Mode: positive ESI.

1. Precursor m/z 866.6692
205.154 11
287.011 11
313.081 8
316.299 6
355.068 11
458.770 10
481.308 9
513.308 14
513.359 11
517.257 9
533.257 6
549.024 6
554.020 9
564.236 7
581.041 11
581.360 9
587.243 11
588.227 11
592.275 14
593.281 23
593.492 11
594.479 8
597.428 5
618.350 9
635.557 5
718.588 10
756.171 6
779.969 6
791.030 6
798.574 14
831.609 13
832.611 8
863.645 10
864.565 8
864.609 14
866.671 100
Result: Ion formula probably C48H93NNaO10+. This ion alone may not settle the call. Retention 11.6 min.

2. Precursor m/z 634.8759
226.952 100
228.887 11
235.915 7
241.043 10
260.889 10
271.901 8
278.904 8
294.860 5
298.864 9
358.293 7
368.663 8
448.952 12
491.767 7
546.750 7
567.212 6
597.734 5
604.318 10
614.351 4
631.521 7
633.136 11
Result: Reads as inorganic or metal-containing ion. (p = 0.65). Retention 12.2 min.

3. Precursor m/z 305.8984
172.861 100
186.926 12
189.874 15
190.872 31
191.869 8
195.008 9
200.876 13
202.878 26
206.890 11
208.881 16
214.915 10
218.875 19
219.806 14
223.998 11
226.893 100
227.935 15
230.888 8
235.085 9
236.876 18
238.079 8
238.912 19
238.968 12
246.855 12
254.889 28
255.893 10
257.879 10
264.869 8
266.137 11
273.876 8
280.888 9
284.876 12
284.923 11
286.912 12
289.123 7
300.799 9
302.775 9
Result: Reads as inorganic or metal-containing ion. (p = 0.65). Retention 12.4 min.

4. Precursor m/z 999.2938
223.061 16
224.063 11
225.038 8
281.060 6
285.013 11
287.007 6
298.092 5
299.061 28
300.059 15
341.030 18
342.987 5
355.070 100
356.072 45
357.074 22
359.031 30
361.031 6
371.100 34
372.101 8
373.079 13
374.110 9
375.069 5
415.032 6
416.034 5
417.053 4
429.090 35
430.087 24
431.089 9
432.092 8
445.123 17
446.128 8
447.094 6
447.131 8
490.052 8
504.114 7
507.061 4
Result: Reads as siloxane background ion. (p = 0.95). Retention 11.5 min.

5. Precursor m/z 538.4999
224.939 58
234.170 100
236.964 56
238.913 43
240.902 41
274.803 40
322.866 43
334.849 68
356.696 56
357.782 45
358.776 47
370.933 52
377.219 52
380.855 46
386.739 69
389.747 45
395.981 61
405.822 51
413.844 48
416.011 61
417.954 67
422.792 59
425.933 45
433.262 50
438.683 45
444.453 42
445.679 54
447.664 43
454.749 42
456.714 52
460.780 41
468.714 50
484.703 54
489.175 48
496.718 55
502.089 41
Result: Reads as inorganic or metal-containing ion. (p = 0.65). Retention 12.4 min.

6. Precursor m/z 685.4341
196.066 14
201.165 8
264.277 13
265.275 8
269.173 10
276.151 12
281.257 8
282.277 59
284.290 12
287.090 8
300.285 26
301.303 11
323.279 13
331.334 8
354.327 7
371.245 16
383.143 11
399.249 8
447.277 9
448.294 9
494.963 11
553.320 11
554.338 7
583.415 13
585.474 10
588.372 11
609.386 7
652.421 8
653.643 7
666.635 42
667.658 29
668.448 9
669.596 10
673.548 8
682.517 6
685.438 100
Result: Ion formula probably C42H63NaO4P+. This ion alone may not settle the call. Retention 11.6 min.

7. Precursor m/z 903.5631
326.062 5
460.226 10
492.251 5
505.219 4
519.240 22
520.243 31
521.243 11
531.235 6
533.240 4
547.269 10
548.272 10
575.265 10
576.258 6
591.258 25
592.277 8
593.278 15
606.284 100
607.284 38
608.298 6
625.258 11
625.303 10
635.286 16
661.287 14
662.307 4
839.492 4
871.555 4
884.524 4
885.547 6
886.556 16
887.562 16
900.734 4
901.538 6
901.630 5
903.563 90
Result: Likely formula C55H74N4O7 ([M+H]+, ion C55H75N4O7+). This scan alone may not settle the call. (p = 0.77). Retention 12.1 min.
Peak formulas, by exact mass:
- 460.226 C32H30NO2+
- 520.243 C29H34N3O6+
- 521.243 C33H33N2O4+
- 575.265 C35H35N4O4+
- 591.258 C35H35N4O5+
- 592.277 C36H38N3O5+
- 593.278 C35H37N4O5+
- 606.284 C38H40NO6+
- 608.298 C38H42NO6+
- 625.303 C36H41N4O6+
- 635.286 C37H39N4O6+
- 662.307 C41H44NO7+
- 886.556 C55H74N4O6+•
- 903.563 precursor

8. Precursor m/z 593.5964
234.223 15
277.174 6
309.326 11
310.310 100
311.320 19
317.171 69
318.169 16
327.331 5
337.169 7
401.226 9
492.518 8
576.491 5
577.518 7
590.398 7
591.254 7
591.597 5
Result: Likely formula C38H76N2O2 ([M+H]+, ion C38H77N2O2+). Retention 11.6 min.

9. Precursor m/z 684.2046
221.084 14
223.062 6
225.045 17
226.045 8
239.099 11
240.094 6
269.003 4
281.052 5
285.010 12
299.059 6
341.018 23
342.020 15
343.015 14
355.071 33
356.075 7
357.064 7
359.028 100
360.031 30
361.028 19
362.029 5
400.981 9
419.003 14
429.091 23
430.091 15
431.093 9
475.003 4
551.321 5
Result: Reads as siloxane background ion. (p = 0.95). Retention 11.8 min.

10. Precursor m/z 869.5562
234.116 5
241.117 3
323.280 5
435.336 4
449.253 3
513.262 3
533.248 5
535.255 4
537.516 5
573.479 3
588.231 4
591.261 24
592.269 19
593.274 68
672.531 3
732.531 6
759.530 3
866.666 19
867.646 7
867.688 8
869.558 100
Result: Ion formula probably C55H73N4O5+. Likely class: Tetrapyrroles and derivatives. (p = 0.57). Retention 11.6 min.
Peak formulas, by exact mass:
- 241.117 C11H17N2O4+
- 323.280 C18H35N4O+
- 435.336 C29H43N2O+
- 449.253 C26H33N4O3+
- 573.479 C39H61N2O+
- 591.261 C35H35N4O5+
- 592.269 C35H36N4O5+•
- 593.274 C35H37N4O5+
- 759.530 C52H71O4+
- 869.558 precursor
Candidates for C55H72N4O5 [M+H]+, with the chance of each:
- 0.18 C=CC1=C(C)c2cc3[nH]c(c4c5[nH]c(cc6nc(cc1n2)C(C)=C6CC)c(C)c5C(O)=C4C(=O)OC)C(CCC(=O)OCC=C(C)CCC=C(C)CCCC(C)CCCC(C)C)C3C
- 0.08 C=Cc1c(C)c2cc3nc(c4c5[nH]c(cc6nc(cc1[nH]2)C(C)=C6CC)c(C)c5C(O)=C4C(=O)OC)C(CCC(=O)OCC=C(C)CCC=C(C)CCCC(C)CCCC(C)C)C3C
- 0.06 C=CC1=C(C)c2cc3[nH]c(c4c5[nH]c(cc6nc(cc1n2)C(C)=C6C=C)c(C)c5C(O)=C4C(=O)OC)C(CCC(=O)OCC=C(C)CCCC(C)CCCC(C)CCCC(C)C)C3C
- 0.04 C=Cc1c2[nH]c(c1C)C=C1NC(=C3c4[nH]c(c(C)c4C(=O)C3C(=O)OC)C=c3[nH]c(c(C)c3CC)=C2)C(C=CC(=O)OCC=C(C)CCCC(C)CCCC(C)CC=CC(C)C)C1C
- 0.64 other

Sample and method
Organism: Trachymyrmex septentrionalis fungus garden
Mass spectrometer: maXis
Sample: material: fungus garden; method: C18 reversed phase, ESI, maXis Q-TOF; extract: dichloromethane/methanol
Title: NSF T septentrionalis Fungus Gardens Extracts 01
